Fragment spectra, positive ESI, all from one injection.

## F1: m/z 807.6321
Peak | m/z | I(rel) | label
1 | 146.9816 | 12 | C2H5NaO4P+
2 | 504.3436 | 4 | 
3 | 584.5758 | 4 | 
4 | 624.5674 | 100 | 
5 | 748.5604 | 31 | C42H80NNaO6P+ (C3H9N lost)
Interpretation: Tentatively the lipid SM 40:2;O2 (C45H89N2O6P, [M+Na]+). Observed at 22.0 min.

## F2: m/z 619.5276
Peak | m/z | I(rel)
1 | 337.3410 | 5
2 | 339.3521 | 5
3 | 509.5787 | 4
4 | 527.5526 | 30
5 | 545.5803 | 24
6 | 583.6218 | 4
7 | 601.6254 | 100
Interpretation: Ion formula probably C39H71O5+. This scan alone may not settle the call. Some main peaks are unassigned, so the spectrum may be mixed. Observed at 22.5 min.

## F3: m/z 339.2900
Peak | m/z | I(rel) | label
1 | 93.0694 | 5 | C7H9+
2 | 95.0851 | 19 | C7H11+
3 | 97.1007 | 13 | C7H13+
4 | 107.0851 | 7 | C8H11+
5 | 109.1008 | 12 | C8H13+
6 | 111.0801 | 3 | C7H11O+
7 | 111.1164 | 6 | C8H15+
8 | 121.1009 | 15 | C9H13+
9 | 123.1165 | 6 | C9H15+
10 | 135.1165 | 15 | C10H15+
11 | 149.1322 | 8 | C11H17+
12 | 247.2416 | 5 | C18H31+ (C3H8O3 lost)
13 | 265.2521 | 6 | C18H33O+ (C3H6O2 lost)
14 | 339.2884 | 100 | precursor
Interpretation: Tentatively the lipid MG 18:1 (C21H40O4, [M+H-H2O]+). Observed at 22.6 min.

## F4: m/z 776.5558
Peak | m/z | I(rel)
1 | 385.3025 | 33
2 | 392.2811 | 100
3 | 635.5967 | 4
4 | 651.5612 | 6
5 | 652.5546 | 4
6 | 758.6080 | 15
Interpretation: Ion formula probably C45H79NO7P+. This scan alone may not settle the call. Observed at 21.5 min.

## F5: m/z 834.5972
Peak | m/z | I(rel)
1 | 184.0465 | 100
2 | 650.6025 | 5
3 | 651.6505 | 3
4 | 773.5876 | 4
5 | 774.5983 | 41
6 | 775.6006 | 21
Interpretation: Ion formula probably C48H85NO8P+. Observed at 19.6 min.

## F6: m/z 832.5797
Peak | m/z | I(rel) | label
1 | 146.9814 | 47 | C2H5NaO4P+
2 | 341.3042 | 9 | C21H41O3+
3 | 489.2365 | 5 | C25H39NaO6P+
4 | 627.5330 | 16 | C41H71O4+
5 | 649.5145 | 100 | 
6 | 773.5059 | 13 | C43H75NaO8P+ (C3H9N lost)
Interpretation: Tentatively the lipid PC 38:4 (C46H84NO8P, [M+Na]+). Observed at 20.9 min.

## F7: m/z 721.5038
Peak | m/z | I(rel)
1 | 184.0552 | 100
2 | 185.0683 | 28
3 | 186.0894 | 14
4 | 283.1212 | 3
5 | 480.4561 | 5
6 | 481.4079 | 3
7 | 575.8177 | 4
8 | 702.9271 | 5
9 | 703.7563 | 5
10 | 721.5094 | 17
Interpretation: Ion formula probably C38H73O12+. This scan alone may not settle the call. Some main peaks are unassigned, so the spectrum may be mixed. Observed at 21.3 min.

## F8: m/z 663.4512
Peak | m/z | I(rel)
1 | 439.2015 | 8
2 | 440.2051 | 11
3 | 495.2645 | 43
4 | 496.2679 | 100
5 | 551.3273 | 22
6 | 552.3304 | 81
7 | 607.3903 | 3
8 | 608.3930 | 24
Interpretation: [M+H]+ of C42H63O4P, probably Tris(2,4-di-tert-butylphenyl)phosphate, CC(C)(C)c1ccc(OP(=O)(Oc2ccc(C(C)(C)C)cc2C(C)(C)C)Oc2ccc(C(C)(C)C)cc2C(C)(C)C)c(C(C)(C)C)c1. Some main peaks are unassigned, so the spectrum may be mixed. Observed at 21.2 min.

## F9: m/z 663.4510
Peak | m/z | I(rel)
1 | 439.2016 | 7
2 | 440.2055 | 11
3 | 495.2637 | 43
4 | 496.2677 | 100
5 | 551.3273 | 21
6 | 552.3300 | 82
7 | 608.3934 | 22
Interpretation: [M+H]+ of C42H63O4P, probably Tris(2,4-di-tert-butylphenyl)phosphate, CC(C)(C)c1ccc(OP(=O)(Oc2ccc(C(C)(C)C)cc2C(C)(C)C)Oc2ccc(C(C)(C)C)cc2C(C)(C)C)c(C(C)(C)C)c1. Some main peaks are unassigned, so the spectrum may be mixed. Observed at 21.3 min.

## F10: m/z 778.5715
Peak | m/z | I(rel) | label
1 | 361.3303 | 4 | C21H45O4+
2 | 387.3444 | 39 | C23H47O4+
3 | 392.3433 | 100 | 
4 | 418.3370 | 23 | 
5 | 637.6610 | 6 | 
6 | 760.6855 | 18 | 
Interpretation: Ion formula probably C45H81NO7P+. Class: Glycerophospholipids. This scan alone may not settle the call. Observed at 22.0 min.

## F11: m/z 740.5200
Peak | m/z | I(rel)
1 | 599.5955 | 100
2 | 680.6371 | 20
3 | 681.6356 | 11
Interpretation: The ion is C41H75NO8P+. This scan alone may not settle the call. Some main peaks are unassigned, so the spectrum may be mixed. Observed at 19.4 min.

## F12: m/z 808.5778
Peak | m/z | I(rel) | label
1 | 146.9814 | 99 | C2H5NaO4P+
2 | 465.2362 | 9 | C23H39NaO6P+
3 | 502.3277 | 3 | 
4 | 603.5327 | 45 | 
5 | 625.5146 | 100 | 
6 | 749.5084 | 24 | C41H75NaO8P+ (C3H9N lost)
7 | 808.5759 | 11 | precursor
Interpretation: Ion formula probably C44H84NNaO8P+. Class: Glycerophospholipids. Observed at 20.9 min.

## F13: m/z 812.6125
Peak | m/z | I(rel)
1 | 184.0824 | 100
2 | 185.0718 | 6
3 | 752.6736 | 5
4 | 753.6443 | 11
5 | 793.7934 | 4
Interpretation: Ion formula probably C46H87NO8P+. This scan alone may not settle the call. Observed at 21.3 min.

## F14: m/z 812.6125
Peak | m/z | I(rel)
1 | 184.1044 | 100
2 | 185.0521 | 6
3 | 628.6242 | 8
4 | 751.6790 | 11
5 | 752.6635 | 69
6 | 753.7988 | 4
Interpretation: Ion formula probably C46H87NO8P+. This scan alone may not settle the call. Some main peaks are unassigned, so the spectrum may be mixed. Observed at 21.0 min.

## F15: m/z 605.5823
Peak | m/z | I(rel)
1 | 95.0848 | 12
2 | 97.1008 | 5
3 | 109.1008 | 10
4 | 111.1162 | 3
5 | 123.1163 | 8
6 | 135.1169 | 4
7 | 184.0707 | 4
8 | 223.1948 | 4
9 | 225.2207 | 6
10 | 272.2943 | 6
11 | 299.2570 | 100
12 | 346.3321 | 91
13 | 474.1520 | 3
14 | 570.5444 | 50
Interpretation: Losses from the precursor: H2O + NH3 to 570.5444. Fragments with one fitting formula: 123.1163 C9H15+, 109.1008 C8H13+, 97.1008 C7H13+, 95.0848 C7H11+. Observed at 22.7 min.

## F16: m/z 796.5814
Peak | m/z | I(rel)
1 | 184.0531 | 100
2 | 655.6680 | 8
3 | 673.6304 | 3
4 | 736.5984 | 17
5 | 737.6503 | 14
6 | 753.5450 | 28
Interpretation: Ion formula probably C45H83NO8P+. This scan alone may not settle the call. Observed at 19.9 min.

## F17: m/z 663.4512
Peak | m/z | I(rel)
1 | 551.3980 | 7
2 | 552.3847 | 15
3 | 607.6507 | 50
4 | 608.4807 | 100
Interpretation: The ion is C42H64O4P+. This scan alone may not settle the call. Observed at 21.2 min.

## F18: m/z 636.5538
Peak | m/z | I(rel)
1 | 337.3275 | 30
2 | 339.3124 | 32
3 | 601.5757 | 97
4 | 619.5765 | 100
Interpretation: Ion formula probably C39H74NO5+. This scan alone may not settle the call. Some main peaks are unassigned, so the spectrum may be mixed. Observed at 22.5 min.

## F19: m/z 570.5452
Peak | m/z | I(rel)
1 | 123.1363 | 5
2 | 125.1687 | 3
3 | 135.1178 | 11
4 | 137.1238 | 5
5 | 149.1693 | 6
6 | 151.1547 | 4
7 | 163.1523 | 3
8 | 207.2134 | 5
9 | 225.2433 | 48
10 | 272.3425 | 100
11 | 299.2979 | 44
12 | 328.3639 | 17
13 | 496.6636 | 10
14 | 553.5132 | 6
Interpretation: Ion formula probably C35H72NO4+. This scan alone may not settle the call. Observed at 22.7 min.

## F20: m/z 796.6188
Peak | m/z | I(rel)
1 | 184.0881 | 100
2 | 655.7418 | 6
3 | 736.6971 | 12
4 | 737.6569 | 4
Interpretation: Tentatively the lipid PC 38:2 (C46H88NO8P, [M+H-H2O]+). Observed at 21.9 min.

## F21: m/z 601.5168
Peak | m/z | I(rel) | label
1 | 95.0851 | 24 | C7H11+
2 | 97.1008 | 8 | C7H13+
3 | 107.0852 | 6 | C8H11+
4 | 109.1009 | 17 | C8H13+
5 | 121.1010 | 14 | C9H13+
6 | 123.1166 | 12 | C9H15+
7 | 135.1166 | 13 | C10H15+
8 | 137.1323 | 6 | C10H17+
9 | 149.1323 | 9 | C11H17+
10 | 263.2365 | 15 | C18H31O+
11 | 265.2521 | 8 | C18H33O+
12 | 527.4818 | 10 | C36H63O2+ (C3H6O2 lost)
13 | 545.4922 | 15 | C36H65O3+ (C3H4O lost)
14 | 601.5180 | 100 | precursor
Interpretation: Ion formula probably C39H69O4+. Observed at 22.5 min.

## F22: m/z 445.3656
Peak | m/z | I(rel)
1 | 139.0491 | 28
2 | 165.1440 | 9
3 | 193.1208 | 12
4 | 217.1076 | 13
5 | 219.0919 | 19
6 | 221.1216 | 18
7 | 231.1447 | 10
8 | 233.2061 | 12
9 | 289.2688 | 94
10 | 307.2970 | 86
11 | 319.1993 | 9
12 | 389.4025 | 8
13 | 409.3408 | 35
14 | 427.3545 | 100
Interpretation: C29H49O3+; most likely C29H48O3 as [M+H]+. No structure assigned. Observed at 19.6 min.

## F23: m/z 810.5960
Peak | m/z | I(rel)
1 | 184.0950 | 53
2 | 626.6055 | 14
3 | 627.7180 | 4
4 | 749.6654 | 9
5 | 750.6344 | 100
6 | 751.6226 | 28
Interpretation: Ion formula probably C46H85NO8P+. This scan alone may not settle the call. Some main peaks are unassigned, so the spectrum may be mixed. Observed at 20.9 min.

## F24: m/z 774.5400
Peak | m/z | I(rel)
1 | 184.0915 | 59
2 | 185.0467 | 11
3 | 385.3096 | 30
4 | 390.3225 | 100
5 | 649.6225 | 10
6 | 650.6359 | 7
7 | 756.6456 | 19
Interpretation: Ion formula probably C45H77NO7P+. This scan alone may not settle the call. Observed at 19.9 min.

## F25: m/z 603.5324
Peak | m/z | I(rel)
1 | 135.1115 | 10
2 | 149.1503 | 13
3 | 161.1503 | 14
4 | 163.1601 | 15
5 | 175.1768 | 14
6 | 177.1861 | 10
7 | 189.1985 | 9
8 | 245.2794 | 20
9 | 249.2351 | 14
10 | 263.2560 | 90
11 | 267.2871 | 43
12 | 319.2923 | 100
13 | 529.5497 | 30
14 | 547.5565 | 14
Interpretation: Ion formula probably C39H71O4+. Observed at 21.3 min.

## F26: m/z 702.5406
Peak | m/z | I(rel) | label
1 | 339.3243 | 25 | C22H43O2+
2 | 364.2964 | 100 | C19H43NO3P+
3 | 390.3025 | 16 | 
4 | 392.3069 | 5 | 
5 | 684.6555 | 17 | 
Interpretation: Ion formula probably C39H77NO7P+. This scan alone may not settle the call. Observed at 21.8 min.

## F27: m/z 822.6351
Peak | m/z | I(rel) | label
1 | 184.0506 | 100 | C12H8O2+•
2 | 639.6833 | 4 | 
3 | 762.6237 | 13 | 
4 | 763.5803 | 26 | 
Interpretation: Ion formula probably C48H89NO7P+. This scan alone may not settle the call. Observed at 21.9 min.

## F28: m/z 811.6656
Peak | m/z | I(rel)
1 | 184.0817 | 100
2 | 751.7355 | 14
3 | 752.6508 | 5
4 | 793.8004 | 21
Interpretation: The ion is C47H92N2O6P+. Observed at 22.5 min.

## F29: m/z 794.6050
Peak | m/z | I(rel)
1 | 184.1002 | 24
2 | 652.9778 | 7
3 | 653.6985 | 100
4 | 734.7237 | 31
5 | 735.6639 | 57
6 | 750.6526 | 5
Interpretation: Ion formula probably C46H85NO7P+. This scan alone may not settle the call. Some main peaks are unassigned, so the spectrum may be mixed. Observed at 21.7 min.

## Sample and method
Organism: Homo sapiens
MS platform: LTQ Velos ETD
This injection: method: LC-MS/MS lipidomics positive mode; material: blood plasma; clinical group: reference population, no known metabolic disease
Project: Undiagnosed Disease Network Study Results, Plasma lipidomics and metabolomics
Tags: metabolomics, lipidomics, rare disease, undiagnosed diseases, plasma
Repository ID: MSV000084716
